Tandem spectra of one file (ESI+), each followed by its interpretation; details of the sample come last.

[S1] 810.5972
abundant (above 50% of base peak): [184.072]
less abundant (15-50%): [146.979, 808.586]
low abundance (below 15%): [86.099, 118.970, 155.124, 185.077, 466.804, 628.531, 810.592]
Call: Likely the lipid PC 38:4 (C46H84NO8P, [M+H]+). Confidence 0.82. RT = 9.1 min.
Peak formulas, by exact mass: 628.531 C40H70NO4+

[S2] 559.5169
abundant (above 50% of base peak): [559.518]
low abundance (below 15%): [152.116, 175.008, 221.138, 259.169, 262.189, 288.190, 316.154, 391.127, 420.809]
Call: The ion is C34H68N2NaO2+. This ion alone may not settle the call. RT = 10.5 min

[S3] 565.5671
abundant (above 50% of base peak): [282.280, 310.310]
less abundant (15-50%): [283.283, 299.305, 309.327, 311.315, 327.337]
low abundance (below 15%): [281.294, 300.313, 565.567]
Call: [M+H]+ of C36H72N2O2; probably N-[2-(hexadecanoylamino)ethyl]octadecanamide, CCCCCCCCCCCCCCCCCC(=O)NCCNC(=O)CCCCCCCCCCCCCCC or a near isomer. Confidence 0.72. RT = 10.3 min.
Peak formulas, by exact mass: 565.567 precursor; 327.337 C20H43N2O+; 310.310 C20H40NO+; 309.327 C20H41N2+; 299.305 C18H39N2O+; 282.280 C18H36NO+; 281.294 C18H37N2+
Chance of each structure for C36H72N2O2 [M+H]+: N-[2-(hexadecanoylamino)ethyl]octadecanamide, CCCCCCCCCCCCCCCCCC(=O)NCCNC(=O)CCCCCCCCCCCCCCC: 0.72; none of these: 0.28

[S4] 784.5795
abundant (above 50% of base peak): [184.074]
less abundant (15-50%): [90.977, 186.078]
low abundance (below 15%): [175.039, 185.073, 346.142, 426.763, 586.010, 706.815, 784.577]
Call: Tentative composition C44H83NO8P+. A better scan would help confirm this. RT = 7.4 min

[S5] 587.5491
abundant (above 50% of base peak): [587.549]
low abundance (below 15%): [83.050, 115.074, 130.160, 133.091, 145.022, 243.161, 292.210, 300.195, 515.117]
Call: The ion is C36H72N2NaO2+. This ion alone may not settle the call. RT = 10.9 min

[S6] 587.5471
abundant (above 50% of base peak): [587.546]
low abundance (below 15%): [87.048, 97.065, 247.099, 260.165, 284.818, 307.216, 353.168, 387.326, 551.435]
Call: The ion is C36H72N2NaO2+. This ion alone may not settle the call. RT = 11.4 min

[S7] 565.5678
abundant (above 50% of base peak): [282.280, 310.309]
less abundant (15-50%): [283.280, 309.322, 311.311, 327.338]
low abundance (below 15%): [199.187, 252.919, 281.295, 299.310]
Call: Tentative composition C36H73N2O2+. The call may need more than this one scan. Confidence 0.70. RT = 12.9 min.
Peak formulas, by exact mass: 327.338 C20H43N2O+; 310.309 C20H40NO+; 282.280 C18H36NO+; 281.295 C18H37N2+
Chance of each structure for C36H72N2O2 [M+H]+: N-[2-(hexadecanoylamino)ethyl]octadecanamide, CCCCCCCCCCCCCCCCCC(=O)NCCNC(=O)CCCCCCCCCCCCCCC: 0.10; CCCCCCCCCCCCCCCC(=O)NCCN(CC)C(=O)CCCCCCCCCCCCCCC (in silico): 0.04; none of these: 0.86

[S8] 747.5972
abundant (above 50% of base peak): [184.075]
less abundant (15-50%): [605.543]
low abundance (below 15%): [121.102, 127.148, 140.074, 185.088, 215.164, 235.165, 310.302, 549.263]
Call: Fragments with one fitting formula: 127.148 C9H19+, 121.102 C9H13+. Formula: undetermined. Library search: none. RT = 8.8 min

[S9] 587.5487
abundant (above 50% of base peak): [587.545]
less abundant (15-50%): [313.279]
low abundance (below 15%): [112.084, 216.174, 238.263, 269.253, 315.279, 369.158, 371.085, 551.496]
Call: Tentative composition C36H72N2NaO2+. This ion alone may not settle the call. RT = 10.1 min

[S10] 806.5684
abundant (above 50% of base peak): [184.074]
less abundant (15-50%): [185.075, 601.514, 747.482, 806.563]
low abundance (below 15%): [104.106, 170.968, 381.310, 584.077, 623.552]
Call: Likely the lipid PC 38:6 (C46H80NO8P, [M+H]+). Confidence 0.74. RT = 9.2 min.
Peak formulas, by exact mass: 806.563 precursor; 623.552 C39H76O3P+; 601.514 C39H69O4+; 381.310 C20H46O4P+; 170.968 C2H4O7P+; 104.106 C5H14NO+

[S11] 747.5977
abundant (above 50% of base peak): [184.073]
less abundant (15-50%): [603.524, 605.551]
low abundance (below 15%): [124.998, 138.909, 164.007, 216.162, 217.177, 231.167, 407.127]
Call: Tentatively the lipid SM 36:0;O4 (C41H85N2O8P, [M+H-H2O]+). Confidence 0.57. RT = 8.5 min.
Peak formulas, by exact mass: 217.177 C12H25O3+; 124.998 C4HN2O3+

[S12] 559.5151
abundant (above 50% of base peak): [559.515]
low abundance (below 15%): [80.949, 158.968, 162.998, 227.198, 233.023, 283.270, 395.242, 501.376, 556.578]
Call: Tentative composition C34H68N2NaO2+. This ion alone may not settle the call. RT = 11.0 min

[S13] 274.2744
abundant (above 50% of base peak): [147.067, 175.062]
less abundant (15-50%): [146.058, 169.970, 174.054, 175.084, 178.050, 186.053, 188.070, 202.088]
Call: Formula: undetermined. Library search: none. RT = 12.2 min

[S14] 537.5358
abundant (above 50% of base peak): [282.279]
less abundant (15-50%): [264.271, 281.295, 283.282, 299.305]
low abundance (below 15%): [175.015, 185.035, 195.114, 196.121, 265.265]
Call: Tentative composition C34H69N2O2+. Confidence 0.59. RT = 12.6 min.
Peak formulas, by exact mass: 299.305 C18H39N2O+; 282.279 C18H36NO+; 281.295 C18H37N2+; 265.265 C17H33N2+
Chance of each structure for C34H68N2O2 [M+H]+: N-[2-(hexadecanoylamino)ethyl]hexadecanamide, CCCCCCCCCCCCCCCC(=O)NCCNC(=O)CCCCCCCCCCCCCCC: 0.20; 2-hexyl-N-[2-(2-hexyldecanoylamino)ethyl]decanamide, CCCCCCCCC(CCCCCC)C(=O)NCCNC(=O)C(CCCCCC)CCCCCCCC: 0.03; none of these: 0.77

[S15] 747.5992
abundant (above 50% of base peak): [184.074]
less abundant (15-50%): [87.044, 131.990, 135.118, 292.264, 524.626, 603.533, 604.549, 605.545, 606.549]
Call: Tentatively the lipid SM 36:0;O4 (C41H85N2O8P, [M+H-H2O]+). Confidence 0.57. RT = 9.1 min.
Peak formulas, by exact mass: 292.264 C19H34NO+; 87.044 C4H7O2+

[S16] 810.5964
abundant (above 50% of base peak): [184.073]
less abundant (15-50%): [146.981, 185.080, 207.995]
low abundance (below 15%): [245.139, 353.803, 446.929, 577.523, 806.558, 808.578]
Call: Likely the lipid PC 38:4 (C46H84NO8P, [M+H]+). Confidence 0.74. RT = 9.2 min.
Peak formulas, by exact mass: 245.139 C12H21O5+

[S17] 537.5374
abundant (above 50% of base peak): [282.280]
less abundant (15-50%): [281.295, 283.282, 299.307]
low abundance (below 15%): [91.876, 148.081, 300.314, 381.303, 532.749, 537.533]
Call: C34H69N2O2+; most likely C34H68N2O2 as [M+H]+. No structure assigned. A better scan would help confirm this. Confidence 0.72. RT = 12.1 min.
Peak formulas, by exact mass: 537.533 precursor; 299.307 C18H39N2O+; 282.280 C18H36NO+; 281.295 C18H37N2+
Chance of each structure for C34H68N2O2 [M+H]+: N-[2-(hexadecanoylamino)ethyl]hexadecanamide, CCCCCCCCCCCCCCCC(=O)NCCNC(=O)CCCCCCCCCCCCCCC: 0.21; 2-hexyl-N-[2-(2-hexyldecanoylamino)ethyl]decanamide, CCCCCCCCC(CCCCCC)C(=O)NCCNC(=O)C(CCCCCC)CCCCCCCC: 0.03; none of these: 0.76

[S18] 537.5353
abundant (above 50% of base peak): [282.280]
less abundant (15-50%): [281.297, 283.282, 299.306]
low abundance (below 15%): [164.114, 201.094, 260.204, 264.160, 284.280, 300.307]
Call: Tentatively N-[2-(hexadecanoylamino)ethyl]hexadecanamide, CCCCCCCCCCCCCCCC(=O)NCCNC(=O)CCCCCCCCCCCCCCC or a related isomer (C34H68N2O2, [M+H]+). A better scan would help confirm this. Confidence 0.50. RT = 10.4 min.
Peak formulas, by exact mass: 299.306 C18H39N2O+; 282.280 C18H36NO+
Chance of each structure for C34H68N2O2 [M+H]+: N-[2-(hexadecanoylamino)ethyl]hexadecanamide, CCCCCCCCCCCCCCCC(=O)NCCNC(=O)CCCCCCCCCCCCCCC: 0.32; none of these: 0.68

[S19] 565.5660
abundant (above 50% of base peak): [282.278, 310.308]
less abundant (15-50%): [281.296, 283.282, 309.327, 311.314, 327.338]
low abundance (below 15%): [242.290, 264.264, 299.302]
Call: Tentative composition C36H73N2O2+. Confidence 0.65. RT = 12.4 min.
Peak formulas, by exact mass: 327.338 C20H43N2O+; 310.308 C20H40NO+; 309.327 C20H41N2+; 299.302 C18H39N2O+; 282.278 C18H36NO+; 281.296 C18H37N2+
Chance of each structure for C36H72N2O2 [M+H]+: N-[2-(hexadecanoylamino)ethyl]octadecanamide, CCCCCCCCCCCCCCCCCC(=O)NCCNC(=O)CCCCCCCCCCCCCCC: 0.19; N-[4-(hexadecanoylamino)butyl]hexadecanamide, CCCCCCCCCCCCCCCC(=O)NCCCCNC(=O)CCCCCCCCCCCCCCC: 0.09; none of these: 0.72

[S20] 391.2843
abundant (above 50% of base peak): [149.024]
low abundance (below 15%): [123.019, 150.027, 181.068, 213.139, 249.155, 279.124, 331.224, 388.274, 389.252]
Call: Tentative composition C24H39O4+. Likely class: Benzene and substituted derivatives. Confidence 0.83. RT = 10.8 min.
Peak formulas, by exact mass: 331.224 C21H31O3+ (loss of C3H8O); 149.024 C8H5O3+

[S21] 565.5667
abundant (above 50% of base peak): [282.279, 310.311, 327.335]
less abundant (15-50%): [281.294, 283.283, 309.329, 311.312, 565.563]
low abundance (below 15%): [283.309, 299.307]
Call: Tentative composition C36H73N2O2+. Confidence 0.57. RT = 11.9 min.
Peak formulas, by exact mass: 565.563 precursor; 327.335 C20H43N2O+; 310.311 C20H40NO+; 299.307 C18H39N2O+; 283.309 C18H39N2+; 282.279 C18H36NO+; 281.294 C18H37N2+
Chance of each structure for C36H72N2O2 [M+H]+: N-[2-(hexadecanoylamino)ethyl]octadecanamide, CCCCCCCCCCCCCCCCCC(=O)NCCNC(=O)CCCCCCCCCCCCCCC: 0.20; N-[4-(hexadecanoylamino)butyl]hexadecanamide, CCCCCCCCCCCCCCCC(=O)NCCCCNC(=O)CCCCCCCCCCCCCCC: 0.14; none of these: 0.66

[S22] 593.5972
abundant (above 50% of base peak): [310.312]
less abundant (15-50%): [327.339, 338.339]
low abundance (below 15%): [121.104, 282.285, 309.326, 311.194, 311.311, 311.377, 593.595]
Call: Formula: undetermined. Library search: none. RT = 12.6 min

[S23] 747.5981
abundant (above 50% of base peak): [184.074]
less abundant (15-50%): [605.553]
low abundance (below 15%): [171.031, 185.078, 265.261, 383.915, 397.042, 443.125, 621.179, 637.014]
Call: Tentative composition C41H84N2O7P+. RT = 8.6 min.
Peak formulas, by exact mass: 265.261 C17H33N2+

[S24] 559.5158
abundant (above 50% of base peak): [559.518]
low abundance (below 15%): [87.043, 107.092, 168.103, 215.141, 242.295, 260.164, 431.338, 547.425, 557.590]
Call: Tentative composition C34H68N2NaO2+. This ion alone may not settle the call. RT = 10.4 min

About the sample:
Acquired on: maXis
Run type: blank
Dataset: 3D WinCF Tubes
Keywords: cystic fibrosis
MassIVE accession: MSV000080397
